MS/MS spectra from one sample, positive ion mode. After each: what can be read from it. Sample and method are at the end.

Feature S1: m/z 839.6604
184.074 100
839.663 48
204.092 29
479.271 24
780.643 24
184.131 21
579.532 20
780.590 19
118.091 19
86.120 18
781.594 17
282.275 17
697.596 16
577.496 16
Best ion formula, uncertain: C48H92N2O7P+. This scan alone may not settle the call. Estimated probability 0.71. Eluted at 9.3 min.
Peak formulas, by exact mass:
184.074: C5H15NO4P+
579.532: C37H71O4+
780.590: C45H83NO7P+ (C3H9N lost)
839.663: precursor

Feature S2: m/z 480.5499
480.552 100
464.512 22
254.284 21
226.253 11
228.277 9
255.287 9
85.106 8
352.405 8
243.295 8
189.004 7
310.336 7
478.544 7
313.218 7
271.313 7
Best ion formula, uncertain: C33H70N+. Eluted at 10.0 min.

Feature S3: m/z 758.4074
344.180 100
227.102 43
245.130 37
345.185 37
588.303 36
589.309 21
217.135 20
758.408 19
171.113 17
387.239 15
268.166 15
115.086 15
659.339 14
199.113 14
Likely formula C37H55N7O10 ([M+H]+, ion C37H56N7O10+). Class: Carboxylic acids and derivatives. This scan alone may not settle the call. Estimated probability 0.82. Eluted at 3.9 min.
Peak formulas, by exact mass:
115.086: C5H11N2O+
171.113: C8H15N2O2+
199.113: C14H15O+
217.135: C13H17N2O+
227.102: C10H15N2O4+
245.130: C14H17N2O2+
268.166: C13H22N3O3+
589.309: C31H45N2O9+
659.339: C32H47N6O9+ (C5H9NO lost)
758.408: precursor
Structure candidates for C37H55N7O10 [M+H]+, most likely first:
CC(NC(=O)C(N)C(C)C)C(=O)N1CCCC1C(=O)NC(Cc1ccccc1)C(=O)N1CCCC1C(=O)NC(CCC(=O)O)C(=O)NC(C(=O)O)C(C)C (in silico) (0.18)
other (0.82)

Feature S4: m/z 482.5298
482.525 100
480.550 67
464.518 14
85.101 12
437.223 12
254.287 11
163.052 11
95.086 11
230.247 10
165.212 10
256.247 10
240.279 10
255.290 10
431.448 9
Neutral losses: H2O to 464.518. By mass alone: 95.086 C7H11+, 85.101 C6H13+. Eluted at 11.9 min.

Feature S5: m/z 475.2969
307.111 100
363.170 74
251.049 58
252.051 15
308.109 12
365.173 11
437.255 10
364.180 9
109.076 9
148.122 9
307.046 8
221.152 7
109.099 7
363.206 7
Tentatively bis(2,4-ditert-butylphenyl) hydrogen phosphate, CC(C)(C)c1ccc(OP(=O)(O)Oc2ccc(C(C)(C)C)cc2C(C)(C)C)c(C(C)(C)C)c1 (C28H43O4P, [M+H]+). Class: Organic phosphoric acids and derivatives. Estimated probability 0.66. Eluted at 8.3 min.
Peak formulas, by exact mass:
307.111: C16H20O4P+
363.170: C20H28O4P+
363.206: C21H32O3P+
Structure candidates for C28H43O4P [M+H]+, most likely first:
bis(2,4-ditert-butylphenyl) hydrogen phosphate, CC(C)(C)c1ccc(OP(=O)(O)Oc2ccc(C(C)(C)C)cc2C(C)(C)C)c(C(C)(C)C)c1 (0.66)
other (0.34)

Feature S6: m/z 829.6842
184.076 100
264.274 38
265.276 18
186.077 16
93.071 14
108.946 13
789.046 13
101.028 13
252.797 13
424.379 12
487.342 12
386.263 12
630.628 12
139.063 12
Best ion formula, uncertain: C47H94N2O7P+. Eluted at 7.5 min.
Peak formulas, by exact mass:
184.076: C12H10NO+
186.077: C8H12NO4+
424.379: C26H50NO3+

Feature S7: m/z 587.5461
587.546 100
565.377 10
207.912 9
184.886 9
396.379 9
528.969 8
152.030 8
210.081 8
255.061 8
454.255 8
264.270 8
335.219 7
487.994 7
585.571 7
Best ion formula, uncertain: C36H72N2NaO2+. This ion alone may not settle the call. Eluted at 11.3 min.

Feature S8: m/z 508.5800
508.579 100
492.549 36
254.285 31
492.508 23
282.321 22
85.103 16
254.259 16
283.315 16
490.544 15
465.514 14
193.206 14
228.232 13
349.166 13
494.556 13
Best ion formula, uncertain: C35H74N+. This scan alone may not settle the call. Some main peaks are unassigned, so the spectrum may be mixed. Eluted at 10.5 min.

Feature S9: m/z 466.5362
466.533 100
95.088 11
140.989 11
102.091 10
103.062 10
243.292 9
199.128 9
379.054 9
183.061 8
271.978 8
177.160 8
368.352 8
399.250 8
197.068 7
Best ion formula, uncertain: C32H68N+. This scan alone may not settle the call. Eluted at 8.9 min.

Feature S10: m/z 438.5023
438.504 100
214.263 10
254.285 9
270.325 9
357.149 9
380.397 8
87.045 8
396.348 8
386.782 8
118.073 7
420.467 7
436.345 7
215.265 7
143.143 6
Best ion formula, uncertain: C30H64N+. This scan alone may not settle the call. Eluted at 10.8 min.

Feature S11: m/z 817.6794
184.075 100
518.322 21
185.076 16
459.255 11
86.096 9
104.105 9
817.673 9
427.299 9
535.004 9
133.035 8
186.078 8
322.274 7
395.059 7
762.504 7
Best ion formula, uncertain: C46H94N2O7P+. Class: Glycerophospholipids. Estimated probability 0.75. Eluted at 6.8 min.
Peak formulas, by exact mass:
86.096: C5H12N+
322.274: C20H36NO2+
817.673: precursor

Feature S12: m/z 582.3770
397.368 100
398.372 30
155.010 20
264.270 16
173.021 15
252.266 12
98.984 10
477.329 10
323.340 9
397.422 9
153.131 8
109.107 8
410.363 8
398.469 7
Likely the lipid LPS 22:0 (C28H56NO9P, [M+H]+). Estimated probability 0.79. Eluted at 8.8 min.
Peak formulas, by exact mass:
98.984: H4O4P+
155.010: C3H8O5P+
173.021: C3H10O6P+
264.270: C18H34N+
397.368: C25H49O3+
410.363: C25H48NO3+

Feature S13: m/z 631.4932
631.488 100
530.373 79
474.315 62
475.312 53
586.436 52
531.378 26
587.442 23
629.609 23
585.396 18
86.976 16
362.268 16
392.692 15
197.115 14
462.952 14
Best ion formula, uncertain: C37H68NaO6+. This scan alone may not settle the call. Some main peaks are unassigned, so the spectrum may be mixed. Eluted at 11.7 min.

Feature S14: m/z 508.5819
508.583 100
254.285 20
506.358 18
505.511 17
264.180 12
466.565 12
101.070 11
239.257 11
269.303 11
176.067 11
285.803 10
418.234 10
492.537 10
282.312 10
Best ion formula, uncertain: C35H74N+. Some main peaks are unassigned, so the spectrum may be mixed. Eluted at 10.7 min.

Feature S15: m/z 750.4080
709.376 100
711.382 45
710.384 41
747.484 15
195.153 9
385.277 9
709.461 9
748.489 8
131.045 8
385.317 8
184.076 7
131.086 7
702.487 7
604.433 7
By mass alone: 131.086 C10H11+. Eluted at 10.9 min.

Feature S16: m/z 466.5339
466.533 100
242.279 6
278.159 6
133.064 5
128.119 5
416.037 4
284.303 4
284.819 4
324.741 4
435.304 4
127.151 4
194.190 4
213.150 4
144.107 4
Best ion formula, uncertain: C32H68N+. Eluted at 10.1 min.

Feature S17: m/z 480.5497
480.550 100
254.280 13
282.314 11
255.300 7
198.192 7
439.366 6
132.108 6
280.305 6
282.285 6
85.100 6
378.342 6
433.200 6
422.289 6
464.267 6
Best ion formula, uncertain: C33H70N+. Eluted at 10.0 min.

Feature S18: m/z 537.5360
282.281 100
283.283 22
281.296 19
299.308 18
Tentatively N-[2-(hexadecanoylamino)ethyl]hexadecanamide, CCCCCCCCCCCCCCCC(=O)NCCNC(=O)CCCCCCCCCCCCCCC or a related isomer (C34H68N2O2, [M+H]+). Class: Fatty Acyls. Estimated probability 0.68. Eluted at 10.5 min.
Peak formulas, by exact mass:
281.296: C18H37N2+
282.281: C18H36NO+
299.308: C18H39N2O+
Structure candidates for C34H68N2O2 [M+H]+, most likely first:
N-[2-(hexadecanoylamino)ethyl]hexadecanamide, CCCCCCCCCCCCCCCC(=O)NCCNC(=O)CCCCCCCCCCCCCCC (0.68)
other (0.32)

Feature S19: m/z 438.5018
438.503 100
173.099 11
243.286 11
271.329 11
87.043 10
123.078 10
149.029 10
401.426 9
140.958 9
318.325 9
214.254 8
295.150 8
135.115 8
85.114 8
Best ion formula, uncertain: C30H64N+. This scan alone may not settle the call. Eluted at 10.3 min.

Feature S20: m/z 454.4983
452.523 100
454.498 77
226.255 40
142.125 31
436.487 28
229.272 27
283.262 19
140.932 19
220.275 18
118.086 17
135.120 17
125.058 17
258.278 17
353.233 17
Best ion formula, uncertain: C30H64NO+. Some main peaks are unassigned, so the spectrum may be mixed. Eluted at 10.3 min.

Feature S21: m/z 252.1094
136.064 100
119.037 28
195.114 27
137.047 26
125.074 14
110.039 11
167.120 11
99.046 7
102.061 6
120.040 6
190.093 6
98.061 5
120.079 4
Tentatively Deoxyadenosine, Nc1ncnc2c1ncn2C1CC(O)C(CO)O1 or a related isomer (C10H13N5O3, [M+H]+). Estimated probability 0.65. Eluted at 0.3 min.
Peak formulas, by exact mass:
98.061: C5H8NO+
120.079: C8H10N+
137.047: C5H5N4O+
Structure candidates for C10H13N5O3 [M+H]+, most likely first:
Deoxyadenosine, Nc1ncnc2c1ncn2C1CC(O)C(CO)O1 (0.40)
5'-deoxyadenosine, CC1OC(n2cnc3c(N)ncnc32)C(O)C1O (0.06)
cordycepin, Nc1ncnc2c1ncn2C1OC(CO)CC1O (0.05)
other (0.49)

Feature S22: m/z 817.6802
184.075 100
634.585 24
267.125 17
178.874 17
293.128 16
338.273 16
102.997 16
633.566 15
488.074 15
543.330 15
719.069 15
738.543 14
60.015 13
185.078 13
A weak lead: PC O-38:2, C46H90NO7P, [M+NH4]+. Some main peaks are unassigned, so the spectrum may be mixed. Eluted at 6.4 min.

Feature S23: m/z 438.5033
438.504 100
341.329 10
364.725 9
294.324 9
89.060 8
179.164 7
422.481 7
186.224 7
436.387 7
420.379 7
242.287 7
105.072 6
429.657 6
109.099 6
Best ion formula, uncertain: C30H64N+. Eluted at 9.7 min.

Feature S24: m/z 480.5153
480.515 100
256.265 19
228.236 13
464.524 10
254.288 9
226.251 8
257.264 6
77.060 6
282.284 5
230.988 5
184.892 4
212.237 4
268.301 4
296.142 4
Best ion formula, uncertain: C32H66NO+. This scan alone may not settle the call. Eluted at 11.2 min.

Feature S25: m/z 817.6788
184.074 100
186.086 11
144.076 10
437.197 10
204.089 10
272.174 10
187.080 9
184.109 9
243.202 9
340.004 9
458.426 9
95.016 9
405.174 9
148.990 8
Likely the lipid PC O-38:2 (C46H90NO7P, [M+NH4]+). Estimated probability 0.75. Eluted at 6.8 min.
Peak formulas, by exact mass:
184.074: C5H15NO4P+
184.109: C6H19NO3P+

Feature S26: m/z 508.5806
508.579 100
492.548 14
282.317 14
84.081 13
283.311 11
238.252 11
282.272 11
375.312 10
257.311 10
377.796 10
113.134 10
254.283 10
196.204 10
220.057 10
Best ion formula, uncertain: C35H74N+. Eluted at 10.7 min.

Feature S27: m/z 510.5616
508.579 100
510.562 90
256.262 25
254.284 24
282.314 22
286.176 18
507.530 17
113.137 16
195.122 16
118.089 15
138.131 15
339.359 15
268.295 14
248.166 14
Best ion formula, uncertain: C34H72NO+. Some main peaks are unassigned, so the spectrum may be mixed. Eluted at 9.9 min.

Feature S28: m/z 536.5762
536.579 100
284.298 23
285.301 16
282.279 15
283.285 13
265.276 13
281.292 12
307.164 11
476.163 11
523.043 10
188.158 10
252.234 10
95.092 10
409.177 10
Best ion formula, uncertain: C36H74NO+. This scan alone may not settle the call. Eluted at 9.9 min.

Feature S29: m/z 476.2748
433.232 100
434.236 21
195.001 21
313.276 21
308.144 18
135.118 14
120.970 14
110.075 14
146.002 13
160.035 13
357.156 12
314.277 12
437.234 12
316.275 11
Likely the lipid LPE 16:0 (C21H44NO7P, [M+Na]+). Eluted at 6.7 min.

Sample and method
Species named by the depositors: Homo sapiens
Mass spectrometer: maXis
Preparation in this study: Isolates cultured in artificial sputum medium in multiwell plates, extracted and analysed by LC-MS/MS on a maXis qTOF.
Material: culture
Medium: artificial sputum medium
Study: CF Strains ASM Media
Keywords: Cystic Fibrosis, isolates, pathogen
